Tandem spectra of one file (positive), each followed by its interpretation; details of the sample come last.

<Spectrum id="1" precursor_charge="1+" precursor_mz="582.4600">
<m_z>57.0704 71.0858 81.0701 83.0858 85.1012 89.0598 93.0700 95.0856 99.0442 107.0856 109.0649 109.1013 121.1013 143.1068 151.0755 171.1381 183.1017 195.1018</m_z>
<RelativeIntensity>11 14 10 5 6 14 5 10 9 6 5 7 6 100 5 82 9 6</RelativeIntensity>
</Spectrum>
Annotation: Tentatively CCCCCCCCCCCCCCCC(=O)OCCOCCOCCOCCOCCOCCOCCO or a related isomer (C30H60O9, [M+NH4]+). A better scan would help confirm this. Confidence 0.61. It comes off at 5.7 min.
Peak assignments: 57.0704 = C4H9+; 71.0858 = C5H11+; 81.0701 = C6H9+; 83.0858 = C6H11+; 85.1012 = C6H13+; 89.0598 = C4H9O2+; 93.0700 = C7H9+; 95.0856 = C7H11+; 99.0442 = C5H7O2+; 107.0856 = C8H11+; 109.0649 = C7H9O+; 109.1013 = C8H13+; 143.1068 = C8H15O2+; 151.0755 = C9H11O2+; 171.1381 = C10H19O2+; 183.1017 = C10H15O3+; 195.1018 = C11H15O3+
Ranked candidates for C30H60O9 [M+NH4]+: CCCCCCCCCCCCCCCC(=O)OCCOCCOCCOCCOCCOCCOCCO, p=0.61; other, p=0.39

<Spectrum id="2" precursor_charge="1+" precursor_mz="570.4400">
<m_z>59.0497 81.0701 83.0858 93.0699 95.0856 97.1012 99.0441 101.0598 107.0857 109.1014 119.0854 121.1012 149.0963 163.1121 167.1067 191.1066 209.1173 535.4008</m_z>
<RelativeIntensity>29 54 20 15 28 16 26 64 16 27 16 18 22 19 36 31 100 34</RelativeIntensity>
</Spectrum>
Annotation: By mass alone: 163.1121 C11H15O+, 119.0854 C9H11+, 109.1014 C8H13+, 107.0857 C8H11+, 97.1012 C7H13+, 95.0856 C7H11+, 93.0699 C7H9+, 83.0858 C6H11+, 81.0701 C6H9+, 59.0497 C3H7O+. It comes off at 5.7 min.

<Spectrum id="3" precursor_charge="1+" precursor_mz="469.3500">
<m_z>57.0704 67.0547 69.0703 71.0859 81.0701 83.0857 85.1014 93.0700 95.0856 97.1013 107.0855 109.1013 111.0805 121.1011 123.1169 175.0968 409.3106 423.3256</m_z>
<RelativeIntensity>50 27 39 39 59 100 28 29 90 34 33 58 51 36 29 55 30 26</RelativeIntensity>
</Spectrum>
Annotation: Best ion formula, uncertain: C27H49O6+. A better scan would help confirm this. Confidence 0.83. It comes off at 5.8 min.
Peak assignments: 57.0704 = C4H9+; 67.0547 = C5H7+; 69.0703 = C5H9+; 71.0859 = C5H11+; 81.0701 = C6H9+; 83.0857 = C6H11+; 85.1014 = C6H13+; 93.0700 = C7H9+; 95.0856 = C7H11+; 97.1013 = C7H13+; 107.0855 = C8H11+; 109.1013 = C8H13+; 111.0805 = C7H11O+; 123.1169 = C9H15+; 175.0968 = C8H15O4+

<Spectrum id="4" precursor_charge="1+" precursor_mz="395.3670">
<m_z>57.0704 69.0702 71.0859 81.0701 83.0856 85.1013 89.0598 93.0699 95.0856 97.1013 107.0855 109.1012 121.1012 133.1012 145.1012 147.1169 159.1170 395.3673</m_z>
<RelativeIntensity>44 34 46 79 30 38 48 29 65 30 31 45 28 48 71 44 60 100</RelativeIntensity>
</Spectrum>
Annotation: Ion C29H47+, likely [M+H-2H2O]+ of C29H50O2; structure open. Class: Steroids and steroid derivatives. Confidence 0.86. It comes off at 5.7 min.
Peak assignments: 57.0704 = C4H9+; 69.0702 = C5H9+; 71.0859 = C5H11+; 81.0701 = C6H9+; 83.0856 = C6H11+; 85.1013 = C6H13+; 93.0699 = C7H9+; 95.0856 = C7H11+; 97.1013 = C7H13+; 107.0855 = C8H11+; 109.1012 = C8H13+; 145.1012 = C11H13+; 147.1169 = C11H15+; 159.1170 = C12H15+; 395.3673 = C29H47+ precursor

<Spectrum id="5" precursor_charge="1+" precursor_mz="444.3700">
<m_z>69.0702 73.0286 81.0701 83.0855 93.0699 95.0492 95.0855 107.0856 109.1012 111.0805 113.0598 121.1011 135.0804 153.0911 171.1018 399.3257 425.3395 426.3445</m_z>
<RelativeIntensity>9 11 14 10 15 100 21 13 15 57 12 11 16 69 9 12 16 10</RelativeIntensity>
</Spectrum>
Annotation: Best ion formula, uncertain: C25H50NO5+. Confidence 0.69. It comes off at 5.9 min.
Peak assignments: 69.0702 = C5H9+; 73.0286 = C3H5O2+; 81.0701 = C6H9+; 83.0855 = C6H11+; 93.0699 = C7H9+; 95.0492 = C6H7O+; 95.0855 = C7H11+; 107.0856 = C8H11+; 109.1012 = C8H13+; 111.0805 = C7H11O+; 113.0598 = C6H9O2+; 153.0911 = C9H13O2+; 171.1018 = C9H15O3+

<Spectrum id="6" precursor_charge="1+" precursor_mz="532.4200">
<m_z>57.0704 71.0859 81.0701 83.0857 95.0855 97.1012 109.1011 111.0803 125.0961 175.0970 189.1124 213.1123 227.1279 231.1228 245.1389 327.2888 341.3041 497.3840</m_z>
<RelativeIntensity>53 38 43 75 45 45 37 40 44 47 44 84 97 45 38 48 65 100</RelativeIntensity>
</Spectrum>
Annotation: Best ion formula, uncertain: C29H58NO7+. Another ion of the same compound would help confirm this. Confidence 0.89. It comes off at 5.9 min.
Peak assignments: 57.0704 = C4H9+; 71.0859 = C5H11+; 81.0701 = C6H9+; 83.0857 = C6H11+; 95.0855 = C7H11+; 97.1012 = C7H13+; 109.1011 = C8H13+; 111.0803 = C7H11O+; 175.0970 = C8H15O4+; 189.1124 = C9H17O4+; 213.1123 = C11H17O4+; 227.1279 = C12H19O4+; 231.1228 = C11H19O5+; 245.1389 = C12H21O5+; 327.2888 = C20H39O3+; 341.3041 = C21H41O3+ (C8H17NO4 lost); 497.3840 = C29H53O6+ (H2O + NH3 lost)

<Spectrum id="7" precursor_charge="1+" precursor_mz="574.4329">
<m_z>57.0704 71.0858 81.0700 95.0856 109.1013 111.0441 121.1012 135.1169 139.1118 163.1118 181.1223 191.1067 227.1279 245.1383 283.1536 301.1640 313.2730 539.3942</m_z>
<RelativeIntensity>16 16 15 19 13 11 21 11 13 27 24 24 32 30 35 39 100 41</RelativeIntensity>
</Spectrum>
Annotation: Best ion formula, uncertain: C31H60NO8+. It comes off at 5.7 min.
Peak assignments: 57.0704 = C4H9+; 71.0858 = C5H11+; 81.0700 = C6H9+; 95.0856 = C7H11+; 109.1013 = C8H13+; 111.0441 = C6H7O2+; 135.1169 = C10H15+; 139.1118 = C9H15O+; 163.1118 = C11H15O+; 181.1223 = C11H17O2+; 191.1067 = C12H15O2+; 227.1279 = C12H19O4+; 245.1383 = C12H21O5+; 283.1536 = C15H23O5+; 301.1640 = C15H25O6+; 313.2730 = C19H37O3+; 539.3942 = C31H55O7+ (H2O + NH3 lost)

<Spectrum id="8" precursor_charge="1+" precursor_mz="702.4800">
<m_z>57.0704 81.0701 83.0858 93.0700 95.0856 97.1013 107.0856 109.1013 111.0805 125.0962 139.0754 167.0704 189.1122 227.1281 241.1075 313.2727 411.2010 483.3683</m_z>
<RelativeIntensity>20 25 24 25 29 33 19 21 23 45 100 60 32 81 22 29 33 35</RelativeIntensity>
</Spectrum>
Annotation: Best ion formula, uncertain: C37H68NO11+. It comes off at 5.8 min.
Peak assignments: 57.0704 = C4H9+; 81.0701 = C6H9+; 83.0858 = C6H11+; 93.0700 = C7H9+; 95.0856 = C7H11+; 97.1013 = C7H13+; 107.0856 = C8H11+; 109.1013 = C8H13+; 111.0805 = C7H11O+; 139.0754 = C8H11O2+; 167.0704 = C9H11O3+; 189.1122 = C9H17O4+; 227.1281 = C12H19O4+; 241.1075 = C12H17O5+; 313.2727 = C19H37O3+; 483.3683 = C28H51O6+

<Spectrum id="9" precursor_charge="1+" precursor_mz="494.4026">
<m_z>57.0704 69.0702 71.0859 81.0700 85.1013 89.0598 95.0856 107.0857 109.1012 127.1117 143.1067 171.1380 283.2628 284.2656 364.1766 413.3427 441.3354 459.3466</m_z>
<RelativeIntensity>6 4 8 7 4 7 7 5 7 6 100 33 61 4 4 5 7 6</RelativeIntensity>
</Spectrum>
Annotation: Tentatively CCCCCCCCCCCCCCCC(=O)OCCOCCOCCOCCOCCO or a related isomer (C26H52O7, [M+NH4]+). Confidence 0.51. It comes off at 5.8 min.
Peak assignments: 57.0704 = C4H9+; 71.0859 = C5H11+; 81.0700 = C6H9+; 95.0856 = C7H11+; 107.0857 = C8H11+; 109.1012 = C8H13+; 127.1117 = C8H15O+; 143.1067 = C8H15O2+; 171.1380 = C10H19O2+
Ranked candidates for C26H52O7 [M+NH4]+: CCCCCCCCCCCCCCCC(=O)OCCOCCOCCOCCOCCO, p=0.51; other, p=0.49

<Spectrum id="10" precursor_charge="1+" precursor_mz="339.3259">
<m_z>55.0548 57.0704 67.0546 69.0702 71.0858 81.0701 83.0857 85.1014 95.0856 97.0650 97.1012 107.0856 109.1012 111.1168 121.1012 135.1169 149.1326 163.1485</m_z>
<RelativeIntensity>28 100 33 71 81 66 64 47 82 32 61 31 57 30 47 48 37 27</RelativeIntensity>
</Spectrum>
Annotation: Tentatively 8-hydroxydocosanoic acid, CCCCCCCCCCCCCCC(O)CCCCCCC(=O)O or a related isomer (C22H44O3, [M+H-H2O]+). Class: Fatty Acyls. Confidence 0.51. It comes off at 5.8 min.
Peak assignments: 55.0548 = C4H7+; 57.0704 = C4H9+; 67.0546 = C5H7+; 69.0702 = C5H9+; 71.0858 = C5H11+; 81.0701 = C6H9+; 83.0857 = C6H11+; 85.1014 = C6H13+; 95.0856 = C7H11+; 97.0650 = C6H9O+; 97.1012 = C7H13+; 107.0856 = C8H11+; 109.1012 = C8H13+; 111.1168 = C8H15+; 135.1169 = C10H15+; 149.1326 = C11H17+ (C11H26O2 lost); 163.1485 = C12H19+ (C10H24O2 lost)

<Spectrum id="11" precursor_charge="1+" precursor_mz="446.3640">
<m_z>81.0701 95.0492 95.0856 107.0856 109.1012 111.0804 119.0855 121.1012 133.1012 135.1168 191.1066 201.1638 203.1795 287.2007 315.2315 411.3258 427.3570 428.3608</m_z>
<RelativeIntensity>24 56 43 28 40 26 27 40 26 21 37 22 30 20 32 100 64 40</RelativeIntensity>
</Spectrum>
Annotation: Precursor loses H2O + NH3 to 411.3258. By mass alone: 135.1168 C10H15+, 119.0855 C9H11+, 109.1012 C8H13+, 107.0856 C8H11+, 95.0856 C7H11+, 81.0701 C6H9+. It comes off at 5.8 min.

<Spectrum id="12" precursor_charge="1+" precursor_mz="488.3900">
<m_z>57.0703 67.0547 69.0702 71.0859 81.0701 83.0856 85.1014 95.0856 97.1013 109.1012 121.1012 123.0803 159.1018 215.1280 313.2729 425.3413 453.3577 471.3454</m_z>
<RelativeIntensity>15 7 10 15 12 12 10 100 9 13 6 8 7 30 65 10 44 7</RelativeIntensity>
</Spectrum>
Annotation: Best ion formula, uncertain: C25H55NNaO6+. Another ion of the same compound would help confirm this. Confidence 0.51. It comes off at 5.9 min.
Peak assignments: 57.0703 = C4H9+; 67.0547 = C5H7+; 69.0702 = C5H9+; 71.0859 = C5H11+; 81.0701 = C6H9+; 83.0856 = C6H11+; 85.1014 = C6H13+; 95.0856 = C7H11+; 97.1013 = C7H13+; 109.1012 = C8H13+; 159.1018 = C8H15O3+; 215.1280 = C11H19O4+

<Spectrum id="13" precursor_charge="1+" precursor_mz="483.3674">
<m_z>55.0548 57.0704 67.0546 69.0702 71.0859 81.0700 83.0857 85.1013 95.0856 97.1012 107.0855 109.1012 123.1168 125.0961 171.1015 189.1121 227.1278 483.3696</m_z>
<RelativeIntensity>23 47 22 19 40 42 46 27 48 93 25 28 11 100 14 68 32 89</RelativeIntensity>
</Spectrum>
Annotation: Best ion formula, uncertain: C28H51O6+. May be an in-source fragment. Confidence 0.88. It comes off at 5.8 min.
Peak assignments: 55.0548 = C4H7+; 57.0704 = C4H9+; 67.0546 = C5H7+; 69.0702 = C5H9+; 71.0859 = C5H11+; 81.0700 = C6H9+; 83.0857 = C6H11+; 85.1013 = C6H13+; 95.0856 = C7H11+; 97.1012 = C7H13+; 107.0855 = C8H11+; 109.1012 = C8H13+; 123.1168 = C9H15+; 171.1015 = C9H15O3+; 189.1121 = C9H17O4+; 227.1278 = C12H19O4+; 483.3696 = C28H51O6+ precursor

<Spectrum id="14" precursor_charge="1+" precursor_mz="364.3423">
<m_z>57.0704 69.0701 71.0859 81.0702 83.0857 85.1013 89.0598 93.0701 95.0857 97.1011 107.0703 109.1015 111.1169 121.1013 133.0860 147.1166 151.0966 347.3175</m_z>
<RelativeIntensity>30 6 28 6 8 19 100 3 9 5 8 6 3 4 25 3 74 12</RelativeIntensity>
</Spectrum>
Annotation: Tentatively 2-[2-(2-tetradecoxyethoxy)ethoxy]ethanol, CCCCCCCCCCCCCCOCCOCCOCCO or a related isomer (C20H42O4, [M+NH4]+). Confidence 0.63. It comes off at 5.8 min.
Peak assignments: 57.0704 = C4H9+; 69.0701 = C5H9+; 71.0859 = C5H11+; 81.0702 = C6H9+; 83.0857 = C6H11+; 85.1013 = C6H13+; 95.0857 = C7H11+; 97.1011 = C7H13+; 107.0703 = C4H11O3+; 109.1015 = C8H13+; 151.0966 = C6H15O4+; 347.3175 = C20H43O4+ (NH3 lost)
Ranked candidates for C20H42O4 [M+NH4]+: 2-[2-(2-tetradecoxyethoxy)ethoxy]ethanol, CCCCCCCCCCCCCCOCCOCCOCCO, p=0.63; other, p=0.37

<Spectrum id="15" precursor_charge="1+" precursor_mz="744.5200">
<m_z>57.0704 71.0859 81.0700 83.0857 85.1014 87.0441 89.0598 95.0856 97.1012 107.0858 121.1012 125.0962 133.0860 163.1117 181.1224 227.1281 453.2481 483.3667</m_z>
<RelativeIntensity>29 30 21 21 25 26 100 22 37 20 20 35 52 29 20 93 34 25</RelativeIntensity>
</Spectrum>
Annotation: Best ion formula, uncertain: C40H74NO11+. It comes off at 5.9 min.
Peak assignments: 57.0704 = C4H9+; 71.0859 = C5H11+; 81.0700 = C6H9+; 83.0857 = C6H11+; 85.1014 = C6H13+; 87.0441 = C4H7O2+; 95.0856 = C7H11+; 97.1012 = C7H13+; 107.0858 = C8H11+; 163.1117 = C11H15O+; 181.1224 = C11H17O2+; 227.1281 = C12H19O4+; 483.3667 = C28H51O6+

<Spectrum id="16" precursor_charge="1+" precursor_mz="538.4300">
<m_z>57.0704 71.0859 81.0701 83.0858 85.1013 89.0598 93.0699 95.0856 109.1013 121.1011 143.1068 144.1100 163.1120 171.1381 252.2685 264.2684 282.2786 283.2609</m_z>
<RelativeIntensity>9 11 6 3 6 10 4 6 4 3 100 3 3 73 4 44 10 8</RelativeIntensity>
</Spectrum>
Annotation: Best ion formula, uncertain: C28H60NO8+. A better scan would help confirm this. Confidence 0.76. It comes off at 5.7 min.
Peak assignments: 57.0704 = C4H9+; 71.0859 = C5H11+; 81.0701 = C6H9+; 85.1013 = C6H13+; 95.0856 = C7H11+; 143.1068 = C8H15O2+; 171.1381 = C10H19O2+; 252.2685 = C17H34N+; 264.2684 = C18H34N+; 282.2786 = C18H36NO+

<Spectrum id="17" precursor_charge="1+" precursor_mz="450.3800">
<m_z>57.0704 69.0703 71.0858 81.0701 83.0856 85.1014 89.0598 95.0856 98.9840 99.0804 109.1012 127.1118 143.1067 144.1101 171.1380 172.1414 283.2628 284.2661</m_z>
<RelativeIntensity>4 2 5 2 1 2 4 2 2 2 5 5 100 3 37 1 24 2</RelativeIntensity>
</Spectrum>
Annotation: Best ion formula, uncertain: C24H52NO6+. Confidence 0.59. It comes off at 5.8 min.
Peak assignments: 71.0858 = C5H11+; 109.1012 = C8H13+; 127.1118 = C8H15O+; 143.1067 = C8H15O2+; 171.1380 = C10H19O2+
Ranked candidates for C24H48O6 [M+NH4]+: 2-[2-[2-(2-decoxyethoxy)ethoxy]ethoxy]ethyl hexanoate, CCCCCCCCCCOCCOCCOCCOCCOC(=O)CCCCC, p=0.38; other, p=0.62

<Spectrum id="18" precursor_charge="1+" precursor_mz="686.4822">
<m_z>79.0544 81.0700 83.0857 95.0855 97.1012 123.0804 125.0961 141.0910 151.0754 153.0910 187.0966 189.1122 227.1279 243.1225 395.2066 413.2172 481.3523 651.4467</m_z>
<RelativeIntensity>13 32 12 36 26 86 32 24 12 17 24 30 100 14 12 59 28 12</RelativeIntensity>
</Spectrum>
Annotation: Best ion formula, uncertain: C37H68NO10+. It comes off at 5.9 min.
Peak assignments: 79.0544 = C6H7+; 81.0700 = C6H9+; 83.0857 = C6H11+; 95.0855 = C7H11+; 97.1012 = C7H13+; 141.0910 = C8H13O2+; 151.0754 = C9H11O2+; 153.0910 = C9H13O2+; 187.0966 = C9H15O4+; 189.1122 = C9H17O4+; 227.1279 = C12H19O4+; 243.1225 = C12H19O5+; 413.2172 = C21H33O8+; 481.3523 = C28H49O6+; 651.4467 = C37H63O9+ (H2O + NH3 lost)

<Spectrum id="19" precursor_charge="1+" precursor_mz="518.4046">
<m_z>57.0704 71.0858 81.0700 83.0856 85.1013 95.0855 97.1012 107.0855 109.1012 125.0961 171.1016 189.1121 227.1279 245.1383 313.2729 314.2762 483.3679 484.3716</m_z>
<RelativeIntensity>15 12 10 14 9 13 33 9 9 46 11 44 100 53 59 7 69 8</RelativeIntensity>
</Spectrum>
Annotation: Best ion formula, uncertain: C28H56NO7+. It comes off at 5.8 min.
Peak assignments: 57.0704 = C4H9+; 71.0858 = C5H11+; 81.0700 = C6H9+; 83.0856 = C6H11+; 85.1013 = C6H13+; 95.0855 = C7H11+; 97.1012 = C7H13+; 107.0855 = C8H11+; 109.1012 = C8H13+; 171.1016 = C9H15O3+; 189.1121 = C9H17O4+; 227.1279 = C12H19O4+; 245.1383 = C12H21O5+; 313.2729 = C19H37O3+; 483.3679 = C28H51O6+ (H2O + NH3 lost)

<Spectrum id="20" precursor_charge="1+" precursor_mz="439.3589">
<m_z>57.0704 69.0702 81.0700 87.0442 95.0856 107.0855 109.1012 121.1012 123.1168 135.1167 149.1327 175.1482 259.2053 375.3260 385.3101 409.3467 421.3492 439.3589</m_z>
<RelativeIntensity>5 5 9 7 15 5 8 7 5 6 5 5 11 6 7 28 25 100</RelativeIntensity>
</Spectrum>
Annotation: Best ion formula, uncertain: C30H47O2+. A better scan would help confirm this. Confidence 0.73. It comes off at 5.7 min.
Peak assignments: 57.0704 = C4H9+; 69.0702 = C5H9+; 81.0700 = C6H9+; 87.0442 = C4H7O2+; 95.0856 = C7H11+; 107.0855 = C8H11+; 109.1012 = C8H13+; 123.1168 = C9H15+; 135.1167 = C10H15+; 149.1327 = C11H17+; 175.1482 = C13H19+; 259.2053 = C18H27O+ (C12H20O lost); 375.3260 = C25H43O2+ (C5H4 lost); 385.3101 = C26H41O2+ (C4H6 lost); 409.3467 = C29H45O+ (CH2O lost); 421.3492 = C30H45O+ (H2O lost); 439.3589 = C30H47O2+ precursor

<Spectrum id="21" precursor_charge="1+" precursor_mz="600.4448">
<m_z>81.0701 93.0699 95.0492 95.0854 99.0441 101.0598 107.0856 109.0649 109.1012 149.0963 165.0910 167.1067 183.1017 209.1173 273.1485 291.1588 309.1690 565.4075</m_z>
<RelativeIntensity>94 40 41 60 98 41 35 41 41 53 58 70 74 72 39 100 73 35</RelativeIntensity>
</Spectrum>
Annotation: Ion C33H62NO8+, likely [M+NH4]+ of C33H58O8; structure open. Confidence 0.80. It comes off at 5.9 min.
Peak assignments: 81.0701 = C6H9+; 93.0699 = C7H9+; 95.0492 = C6H7O+; 95.0854 = C7H11+; 99.0441 = C5H7O2+; 101.0598 = C5H9O2+; 107.0856 = C8H11+; 109.0649 = C7H9O+; 109.1012 = C8H13+; 149.0963 = C10H13O+; 165.0910 = C10H13O2+; 167.1067 = C10H15O2+; 183.1017 = C10H15O3+; 209.1173 = C12H17O3+; 273.1485 = C17H21O3+; 291.1588 = C17H23O4+; 309.1690 = C17H25O5+; 565.4075 = C33H57O7+ (H2O + NH3 lost)

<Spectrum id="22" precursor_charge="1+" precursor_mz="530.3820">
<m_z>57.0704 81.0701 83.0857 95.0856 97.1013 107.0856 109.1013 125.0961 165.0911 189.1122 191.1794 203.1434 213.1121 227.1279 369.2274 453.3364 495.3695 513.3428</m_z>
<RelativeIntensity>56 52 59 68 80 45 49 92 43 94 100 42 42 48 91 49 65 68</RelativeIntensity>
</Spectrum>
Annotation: Composition C32H52NO5+; not identified further. A better scan would help confirm this. Confidence 0.93. It comes off at 5.8 min.
Peak assignments: 57.0704 = C4H9+; 81.0701 = C6H9+; 83.0857 = C6H11+; 95.0856 = C7H11+; 97.1013 = C7H13+; 107.0856 = C8H11+; 109.1013 = C8H13+; 165.0911 = C10H13O2+; 189.1122 = C9H17O4+; 191.1794 = C14H23+; 203.1434 = C14H19O+; 213.1121 = C11H17O4+; 227.1279 = C12H19O4+; 453.3364 = C30H45O3+ (C2H7NO2 lost); 495.3695 = C32H49NO3+•

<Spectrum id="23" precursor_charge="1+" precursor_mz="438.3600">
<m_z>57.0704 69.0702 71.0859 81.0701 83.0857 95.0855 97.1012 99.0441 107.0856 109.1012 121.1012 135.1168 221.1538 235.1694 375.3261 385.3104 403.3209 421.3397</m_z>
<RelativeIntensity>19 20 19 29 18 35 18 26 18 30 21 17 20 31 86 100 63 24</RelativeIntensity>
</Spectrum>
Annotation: Ion C26H48NO4+, likely [M+NH4]+ of C26H44O4; structure open. A better scan would help confirm this. Confidence 0.85. It comes off at 5.7 min.
Peak assignments: 57.0704 = C4H9+; 69.0702 = C5H9+; 71.0859 = C5H11+; 81.0701 = C6H9+; 83.0857 = C6H11+; 95.0855 = C7H11+; 97.1012 = C7H13+; 99.0441 = C5H7O2+; 107.0856 = C8H11+; 109.1012 = C8H13+; 135.1168 = C10H15+; 221.1538 = C14H21O2+; 235.1694 = C15H23O2+; 375.3261 = C25H43O2+ (CH5NO2 lost); 385.3104 = C26H41O2+ (2 H2O + NH3 lost); 403.3209 = C26H43O3+ (H2O + NH3 lost)

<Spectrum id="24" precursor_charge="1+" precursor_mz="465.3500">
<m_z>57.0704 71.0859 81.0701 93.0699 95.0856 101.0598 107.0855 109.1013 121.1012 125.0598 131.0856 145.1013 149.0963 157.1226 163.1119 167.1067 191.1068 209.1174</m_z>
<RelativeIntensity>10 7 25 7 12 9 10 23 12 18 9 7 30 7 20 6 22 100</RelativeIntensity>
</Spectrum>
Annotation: Tentative formulas, best first: C28H50O3P+ (100% of fragment height). By mass alone: 157.1226 C9H17O2+, 145.1013 C11H13+, 131.0856 C10H11+, 109.1013 C8H13+, 107.0855 C8H11+, 95.0856 C7H11+, 93.0699 C7H9+, 81.0701 C6H9+, 71.0859 C5H11+, 57.0704 C4H9+. It comes off at 5.9 min.

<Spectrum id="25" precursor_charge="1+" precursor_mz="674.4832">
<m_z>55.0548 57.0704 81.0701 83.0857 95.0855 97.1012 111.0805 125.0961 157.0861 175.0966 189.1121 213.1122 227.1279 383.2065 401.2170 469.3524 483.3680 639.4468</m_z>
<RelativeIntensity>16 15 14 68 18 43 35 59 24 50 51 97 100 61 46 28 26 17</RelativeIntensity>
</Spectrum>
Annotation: Best ion formula, uncertain: C36H68NO10+. It comes off at 5.8 min.
Peak assignments: 55.0548 = C4H7+; 57.0704 = C4H9+; 81.0701 = C6H9+; 83.0857 = C6H11+; 95.0855 = C7H11+; 97.1012 = C7H13+; 111.0805 = C7H11O+; 157.0861 = C8H13O3+; 175.0966 = C8H15O4+; 189.1121 = C9H17O4+; 213.1122 = C11H17O4+; 227.1279 = C12H19O4+; 401.2170 = C20H33O8+; 469.3524 = C27H49O6+; 483.3680 = C28H51O6+ (C8H17NO4 lost); 639.4468 = C36H63O9+ (H2O + NH3 lost)

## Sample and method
Organism or sample type: Homo sapiens
Instrument: Q Exactive
Method: C18 positive ESI, Q Exactive
Clinical group: healthy
Extract: ethanol-water (9:1)
Material: anal region
Project: Amerindians UrbanizationGradient
